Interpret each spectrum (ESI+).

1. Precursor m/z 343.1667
major [>33%]	237.1235 [C12H17N2O3+ (loss of C7H6O)] 220.0972 [C12H14NO3+ (loss of C7H9NO)] 108.0808 [C7H10N+] 107.0492 [C7H7O+] 91.0543 [C7H7+]
moderate [8-33%]	191.1178 [C11H15N2O+ (loss of C8H8O3)] 84.0446 [C4H6NO+]
minor [<8%]	130.0499 [C5H8NO3+]
Call: Ion C19H23N2O4+, likely [M+H]+ of C19H22N2O4; structure open. Class: Carboxylic acids and derivatives. A better scan would help confirm this. tR 2.3 min.

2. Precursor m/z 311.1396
major [>33%]	294.1122 [C18H16NO3+ (loss of NH3)] 188.0705 [C11H10NO2+ (loss of C7H9NO)] 130.0652 [C9H8N+ (loss of C9H11NO3)]
moderate [8-33%]	234.0914 [C16H12NO+ (loss of C2H7NO2)] 205.0973 [C11H13N2O2+ (loss of C7H6O)] 146.0603 [C9H8NO+ (loss of C9H11NO2)] 107.0492 [C7H7O+]
minor [<8%]	311.1442 248.1083 [C17H14NO+ (loss of CH5NO2)] 206.0967 200.0704 [C12H10NO2+ (loss of C6H9NO)] 144.0807
Call: Tentatively O=C(O)C(Cc1c[nH]c2ccccc12)NCc1ccc(O)cc1 or a related isomer (C18H18N2O3, [M+H]+). tR 2.4 min.
Candidates for C18H18N2O3 [M+H]+, with the chance of each: O=C(O)C(Cc1c[nH]c2ccccc12)NCc1ccc(O)cc1 (0.31); other (0.69)

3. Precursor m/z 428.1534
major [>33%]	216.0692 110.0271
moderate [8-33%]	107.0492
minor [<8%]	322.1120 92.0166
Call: Ion formula probably C17H27NNaO10+. Another ion of the same compound would help confirm this. Some main peaks are unassigned, so the spectrum may be mixed. tR 2.4 min.

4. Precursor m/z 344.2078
major [>33%]	165.0759 [C6H13O5+ (loss of C11H17NO)] 135.0803 [C9H11O+] 129.0549 [C6H9O3+]
moderate [8-33%]	147.0654 [C6H11O4+ (loss of C11H19NO2)] 107.0856 [C8H11+]
minor [<8%]	325.9567 314.3099 147.0764 111.0440 [C6H7O2+] 103.0927
Call: Ion formula probably C17H30NO6+. tR 2.6 min.

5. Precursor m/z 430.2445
major [>33%]	216.1234 [C10H18NO4+]
moderate [8-33%]	430.2441 [precursor] 159.0654 [C7H11O4+] 123.1169 [C9H15+] 115.0390 [C5H7O3+] 102.0914 [C5H12NO+] 99.0441 [C5H7O2+] 81.0701 [C6H9+]
minor [<8%]	242.1389 176.0916 149.0745 84.0810 [C5H10N+ tetrahydropyridinium (piperidine type)]
Call: Likely COC(=O)CCC(=O)OCCN1C(C)(C)CC(OC(=O)CCC(=O)OC)CC1(C)C (C21H35NO8, [M+H]+). Class: Carboxylic acids and derivatives. tR 2.6 min.
Candidates for C21H35NO8 [M+H]+, with the chance of each: COC(=O)CCC(=O)OCCN1C(C)(C)CC(OC(=O)CCC(=O)OC)CC1(C)C (0.77); other (0.23)

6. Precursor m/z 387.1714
major [>33%]	107.0492 [C7H7O+]
moderate [8-33%]	281.1283 [C17H17N2O2+ (loss of C7H6O)] 238.0867 [C15H12NO2+ (loss of C9H11NO)] 175.0868 [C10H11N2O+]
minor [<8%]	387.1689 [precursor] 158.0601 [C10H8NO+] 130.0654
Call: Ion formula probably C24H23N2O3+. tR 2.8 min.

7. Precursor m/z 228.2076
major [>33%]	183.1494 [C10H19N2O+ (loss of C2H7N)] 156.1385 [C9H18NO+ (loss of C3H8N2)]
minor [<8%]	147.1172
Call: Ion C12H26N3O+, likely [M+H]+ of C12H25N3O; structure open. tR 2.8 min.

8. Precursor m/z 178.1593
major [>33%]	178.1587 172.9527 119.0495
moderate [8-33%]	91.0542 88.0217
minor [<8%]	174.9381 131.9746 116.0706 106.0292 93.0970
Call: Fragments with one fitting formula: 91.0542 C7H7+. Commonly read as 91.0542 (benzyl or tropylium), though other structures fit. Formula: undetermined. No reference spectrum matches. tR 2.9 min.

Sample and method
Species: Cucumis melo
Acquired on: Q Exactive
Study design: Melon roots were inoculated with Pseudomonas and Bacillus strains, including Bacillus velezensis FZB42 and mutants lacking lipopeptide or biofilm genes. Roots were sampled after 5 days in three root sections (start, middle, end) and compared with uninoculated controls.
Material: root, end section
Time: 5 days
Study: bacterized roots
